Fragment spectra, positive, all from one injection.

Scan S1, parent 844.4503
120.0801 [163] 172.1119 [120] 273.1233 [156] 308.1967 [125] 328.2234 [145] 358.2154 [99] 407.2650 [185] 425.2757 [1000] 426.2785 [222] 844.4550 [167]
Likely formula C45H61N7O9 ([M+H]+, ion C45H62N7O9+). (p = 0.76). Retention time: 9.2 min.
Annotated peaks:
  120.0801 C8H10N+
  172.1119 C12H14N+
  844.4550 C45H62N7O9+ (precursor)

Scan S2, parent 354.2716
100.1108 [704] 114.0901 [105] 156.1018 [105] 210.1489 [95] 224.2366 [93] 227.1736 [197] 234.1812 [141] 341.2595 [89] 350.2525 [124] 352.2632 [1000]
By mass alone: 100.1108 C6H14N+. No formula scored well. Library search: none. Retention time: 9.3 min.

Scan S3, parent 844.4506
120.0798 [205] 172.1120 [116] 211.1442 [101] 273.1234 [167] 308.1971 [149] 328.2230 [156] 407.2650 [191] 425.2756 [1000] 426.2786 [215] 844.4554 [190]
Likely formula C45H61N7O9 ([M+H]+, ion C45H62N7O9+). Likely class: Peptidomimetics. (p = 0.76). Retention time: 9.3 min.
Annotated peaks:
  120.0798 C8H10N+
  172.1120 C12H14N+
  211.1442 C11H19N2O2+
  844.4554 C45H62N7O9+ (precursor)

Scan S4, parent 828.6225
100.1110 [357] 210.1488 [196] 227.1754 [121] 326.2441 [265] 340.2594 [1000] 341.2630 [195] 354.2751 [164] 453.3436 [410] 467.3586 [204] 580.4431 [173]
Tentative composition C46H82N7O6+. (p = 0.51). Retention time: 9.3 min.
Annotated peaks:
  100.1110 C6H14N+
  210.1488 C12H20NO2+

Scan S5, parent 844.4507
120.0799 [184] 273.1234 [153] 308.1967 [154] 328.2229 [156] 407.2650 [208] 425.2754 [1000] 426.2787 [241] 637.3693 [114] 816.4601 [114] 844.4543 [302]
Likely formula C45H61N7O9 ([M+H]+, ion C45H62N7O9+). (p = 0.76). Retention time: 9.5 min.
Annotated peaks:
  120.0799 C8H10N+
  816.4601 C44H62N7O8+ (CO lost)
  844.4543 C45H62N7O9+ (precursor)

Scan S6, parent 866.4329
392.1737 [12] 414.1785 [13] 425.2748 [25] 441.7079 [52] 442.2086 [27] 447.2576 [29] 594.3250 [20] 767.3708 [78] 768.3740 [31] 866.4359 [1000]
Likely formula C45H61N7O9 ([M+Na]+, ion C45H61N7NaO9+). Another ion of the same compound would help confirm this. (p = 0.70). Retention time: 9.5 min.

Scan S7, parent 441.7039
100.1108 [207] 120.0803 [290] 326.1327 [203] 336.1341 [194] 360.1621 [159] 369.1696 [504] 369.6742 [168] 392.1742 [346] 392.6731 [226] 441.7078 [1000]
By mass alone: 100.1108 C6H14N+. No formula scored well. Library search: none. Retention time: 9.5 min.

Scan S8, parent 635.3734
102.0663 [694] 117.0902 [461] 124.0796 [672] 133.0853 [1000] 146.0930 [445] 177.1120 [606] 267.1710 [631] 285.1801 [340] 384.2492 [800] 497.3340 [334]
Likely HO-PEG14-OH, OCCOCCOCCOCCOCCOCCOCCOCCOCCOCCOCCOCCOCCOCCO or a close isomer (C28H58O15, [M+H]+). A better scan would help confirm this. (p = 0.70). Retention time: 9.6 min.
Annotated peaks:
  117.0902 C6H13O2+
  133.0853 C6H13O3+
  177.1120 C8H17O4+
  267.1710 C19H23O+
  285.1801 C19H25O2+
  497.3340 C24H49O10+
Candidates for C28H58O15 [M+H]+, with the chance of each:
  HO-PEG14-OH, OCCOCCOCCOCCOCCOCCOCCOCCOCCOCCOCCOCCOCCOCCO: 0.38
  other: 0.62

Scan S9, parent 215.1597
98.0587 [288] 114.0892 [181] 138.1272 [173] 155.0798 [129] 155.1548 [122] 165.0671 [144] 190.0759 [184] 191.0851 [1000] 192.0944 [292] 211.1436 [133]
By mass alone: 155.1548 C9H19N2+. No formula scored well. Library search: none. Retention time: 9.7 min.

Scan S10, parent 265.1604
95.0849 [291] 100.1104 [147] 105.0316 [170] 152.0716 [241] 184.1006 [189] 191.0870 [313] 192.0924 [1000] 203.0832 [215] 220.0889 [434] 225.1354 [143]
By mass alone: 100.1104 C6H14N+. No formula scored well. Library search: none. Retention time: 9.8 min.

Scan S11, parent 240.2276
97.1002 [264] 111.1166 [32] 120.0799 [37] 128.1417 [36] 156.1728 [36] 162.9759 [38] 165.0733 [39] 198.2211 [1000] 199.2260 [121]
Likely formula C15H29NO ([M+H]+, ion C15H30NO+). (p = 0.71). Retention time: 9.8 min.
Annotated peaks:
  97.1002 C7H13+
  198.2211 C13H28N+ (C2H2O lost)

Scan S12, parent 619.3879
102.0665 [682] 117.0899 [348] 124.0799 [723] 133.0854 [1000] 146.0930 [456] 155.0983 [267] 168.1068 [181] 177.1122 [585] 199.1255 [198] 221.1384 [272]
Tentative composition C28H59O14+. (p = 0.56). Retention time: 9.9 min.
Annotated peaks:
  117.0899 C6H13O2+
  133.0854 C6H13O3+
  177.1122 C8H17O4+
  221.1384 C10H21O5+

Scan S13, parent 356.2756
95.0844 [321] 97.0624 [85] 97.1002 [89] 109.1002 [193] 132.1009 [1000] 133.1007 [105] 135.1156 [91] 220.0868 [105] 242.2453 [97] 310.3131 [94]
Tentative composition C20H38NO4+. (p = 0.84). Retention time: 10.4 min.
Annotated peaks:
  95.0844 C7H11+
  97.0624 C6H9O+
  97.1002 C7H13+
  109.1002 C8H13+
  132.1009 C6H14NO2+
  133.1007 C10H13+
  135.1156 C10H15+
  242.2453 C15H32NO+

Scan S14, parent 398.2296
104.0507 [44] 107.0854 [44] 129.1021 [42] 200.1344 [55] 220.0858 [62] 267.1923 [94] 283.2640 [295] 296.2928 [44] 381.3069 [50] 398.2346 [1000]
Likely formula C19H37NO4S ([M+Na]+, ion C19H37NNaO4S+). A better scan would help confirm this. (p = 0.92). Retention time: 10.5 min.
Annotated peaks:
  107.0854 C8H11+
  283.2640 C18H35O2+
  398.2346 C19H37NNaO4S+ (precursor)
Candidates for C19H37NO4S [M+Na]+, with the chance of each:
  3-hydroxytetradecanoyl methionine, CCCCCCCCCCCC(O)CC(=O)NC(CCSC)C(=O)O (in silico): 0.15
  other: 0.85

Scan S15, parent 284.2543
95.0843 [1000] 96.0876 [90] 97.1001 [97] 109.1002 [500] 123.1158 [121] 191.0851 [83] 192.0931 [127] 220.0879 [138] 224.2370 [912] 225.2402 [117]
Candidate ion formulas, none certain: C17H34NO2+ 0.74. If right, neutral C17H33NO2, [M+H]+. If C17H34NO2+: peaks explained: 224.2370 C15H30N+, 123.1158 C9H15+, 109.1002 C8H13+, 97.1001 C7H13+, 95.0843 C7H11+. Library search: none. Retention time: 10.6 min.

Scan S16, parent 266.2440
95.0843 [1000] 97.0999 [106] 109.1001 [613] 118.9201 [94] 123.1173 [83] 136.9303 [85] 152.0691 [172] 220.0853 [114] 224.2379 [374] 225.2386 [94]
Tentative composition C17H32NO+. A better scan would help confirm this. (p = 0.88). Retention time: 10.6 min.
Annotated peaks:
  95.0843 C7H11+
  97.0999 C7H13+
  109.1001 C8H13+
  123.1173 C9H15+
  224.2379 C15H30N+ (C2H2O lost)

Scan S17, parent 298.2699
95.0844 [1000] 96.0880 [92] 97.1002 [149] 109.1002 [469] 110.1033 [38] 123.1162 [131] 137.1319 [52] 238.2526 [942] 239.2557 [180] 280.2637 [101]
Likely formula C18H35NO2 ([M+H]+, ion C18H36NO2+). (p = 0.73). Retention time: 11.0 min.
Annotated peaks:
  95.0844 C7H11+
  97.1002 C7H13+
  109.1002 C8H13+
  123.1162 C9H15+
  137.1319 C10H17+
  238.2526 C16H32N+ (C2H4O2 lost)
  280.2637 C18H34NO+ (H2O lost)
Candidates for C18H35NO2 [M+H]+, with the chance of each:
  CC(=O)NCCCCCCCC=CCCCCCCCO (in silico): 0.12
  C=CCCCCCCCCCCCC(O)C(C)NC(C)=O (in silico): 0.03
  other: 0.85

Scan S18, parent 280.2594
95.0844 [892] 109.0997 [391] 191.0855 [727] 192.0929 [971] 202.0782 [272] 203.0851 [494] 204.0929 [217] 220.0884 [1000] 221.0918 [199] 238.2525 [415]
The ion is C18H34NO+. A better scan would help confirm this. Much of the strong signal is not assigned to this ion. Retention time: 11.0 min.

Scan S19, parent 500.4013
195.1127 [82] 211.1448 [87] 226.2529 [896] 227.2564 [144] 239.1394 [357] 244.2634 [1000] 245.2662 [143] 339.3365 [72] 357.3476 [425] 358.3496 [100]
Tentative composition C27H54N3O5+. (p = 0.61). Retention time: 11.3 min.
Annotated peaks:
  195.1127 C10H15N2O2+
  226.2529 C15H32N+
  244.2634 C15H34NO+
  339.3365 C21H43N2O+

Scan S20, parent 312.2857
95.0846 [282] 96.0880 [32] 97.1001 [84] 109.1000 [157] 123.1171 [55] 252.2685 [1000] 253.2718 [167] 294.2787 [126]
Tentative composition C19H38NO2+. A better scan would help confirm this. (p = 0.65). Retention time: 11.5 min.
Annotated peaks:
  95.0846 C7H11+
  97.1001 C7H13+
  109.1000 C8H13+
  123.1171 C9H15+
  252.2685 C17H34N+ (C2H4O2 lost)
  294.2787 C19H36NO+ (H2O lost)

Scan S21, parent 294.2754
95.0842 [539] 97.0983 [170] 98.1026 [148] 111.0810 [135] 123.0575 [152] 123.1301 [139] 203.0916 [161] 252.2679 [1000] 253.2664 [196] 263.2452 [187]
Candidate ion formulas, none certain: C19H36NO+ 0.25. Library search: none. Retention time: 11.5 min.

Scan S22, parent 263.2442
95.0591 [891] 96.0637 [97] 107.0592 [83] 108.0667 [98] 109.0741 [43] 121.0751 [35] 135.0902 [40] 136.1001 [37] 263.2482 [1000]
Candidate ion formulas, none certain: C17H31N2+ 0.21. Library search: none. Retention time: 13.6 min.

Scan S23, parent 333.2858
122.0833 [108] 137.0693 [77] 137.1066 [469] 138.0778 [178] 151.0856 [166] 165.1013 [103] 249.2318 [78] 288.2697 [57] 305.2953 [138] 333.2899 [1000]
Candidate ion formulas, none certain: C21H37N2O+ 0.25. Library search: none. Retention time: 13.6 min.

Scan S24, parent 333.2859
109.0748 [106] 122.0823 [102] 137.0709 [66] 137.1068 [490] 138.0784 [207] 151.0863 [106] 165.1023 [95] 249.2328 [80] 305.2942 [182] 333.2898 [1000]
Mass differences fit CO to 305.2942. Candidate ion formulas, none certain: C21H37N2O+ 0.81. If right, neutral C21H36N2O, [M+H]+. If C21H37N2O+: assigned ions: 305.2942 C20H37N2+, 249.2328 C16H29N2+, 165.1023 C9H13N2O+, 151.0863 C8H11N2O+, 137.1068 C8H13N2+, 137.0709 C7H9N2O+, 109.0748 C6H9N2+. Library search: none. Retention time: 13.6 min.

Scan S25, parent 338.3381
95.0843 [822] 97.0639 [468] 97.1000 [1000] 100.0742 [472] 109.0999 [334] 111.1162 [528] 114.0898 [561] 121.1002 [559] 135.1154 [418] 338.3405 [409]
A weak lead: FA 22:1 amide, C22H43NO, [M+H]+. (p = 0.50). Retention time: 14.5 min.
Annotated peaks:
  95.0843 C7H11+
  97.0639 C6H9O+
  97.1000 C7H13+
  100.0742 C5H10NO+
  109.0999 C8H13+
  111.1162 C8H15+
  114.0898 C6H12NO+
  121.1002 C9H13+
  135.1154 C10H15+
  338.3405 C22H44NO+ (precursor)

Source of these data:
Organism or sample type: Photorhabdus or Xenorhabdus
Instrument: impact
Preparation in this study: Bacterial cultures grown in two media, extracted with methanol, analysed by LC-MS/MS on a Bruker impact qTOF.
Material: bacterial culture extract
Method: Bruker impact qTOF LC-MS/MS
Extract: methanol
Title: PhotoXeno Thai screen
Tags: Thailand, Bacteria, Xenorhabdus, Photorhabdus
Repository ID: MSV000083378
